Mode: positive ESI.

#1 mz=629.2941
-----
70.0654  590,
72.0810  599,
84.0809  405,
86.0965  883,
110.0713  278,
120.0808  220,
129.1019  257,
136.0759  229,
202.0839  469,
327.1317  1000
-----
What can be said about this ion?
Ion C33H42N4NaO7+, likely [M+Na]+ of C33H42N4O7; structure open. Another ion of the same compound would help confirm this. It comes off at 248 s.
Assigned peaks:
  202.0839 = C10H13NNaO2+
  136.0759 = C8H10NO+
  120.0808 = C8H10N+
  110.0713 = C5H8N3+
  86.0965 = C5H12N+
  84.0809 = C5H10N+
  72.0810 = C4H10N+
  70.0654 = C4H8N+

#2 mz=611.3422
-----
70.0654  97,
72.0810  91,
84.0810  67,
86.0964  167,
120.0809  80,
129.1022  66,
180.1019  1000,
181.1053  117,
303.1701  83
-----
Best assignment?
Tentative composition C33H47N4O7+. This scan alone may not settle the call. It comes off at 249 s.
Assigned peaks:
  303.1701 = C17H23N2O3+
  180.1019 = C10H14NO2+
  120.0809 = C8H10N+
  86.0964 = C5H12N+
  84.0810 = C5H10N+
  72.0810 = C4H10N+
  70.0654 = C4H8N+

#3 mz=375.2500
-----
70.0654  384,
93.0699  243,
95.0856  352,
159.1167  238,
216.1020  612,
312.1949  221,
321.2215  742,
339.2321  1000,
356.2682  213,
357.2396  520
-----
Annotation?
Neutral losses: H2O to 357.2396. By mass alone: 159.1167 C12H15+, 95.0856 C7H11+, 93.0699 C7H9+, 70.0654 C4H8N+. Commonly read as 70.0654 (proline immonium), though other structures fit. It comes off at 250 s.

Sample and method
Species: Mus musculus
Acquired on: Q Exactive
Preparation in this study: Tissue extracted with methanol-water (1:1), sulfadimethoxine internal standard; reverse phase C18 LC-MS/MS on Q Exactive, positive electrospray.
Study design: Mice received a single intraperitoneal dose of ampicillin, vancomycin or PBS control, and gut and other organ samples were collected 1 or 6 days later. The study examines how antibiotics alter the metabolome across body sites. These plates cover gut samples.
Extract: methanol-water (1:1)
Material: caecum
Method: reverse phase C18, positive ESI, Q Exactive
Project: ABX 3D Mouse Plates 1-16
Tags: 3DMouse
Repository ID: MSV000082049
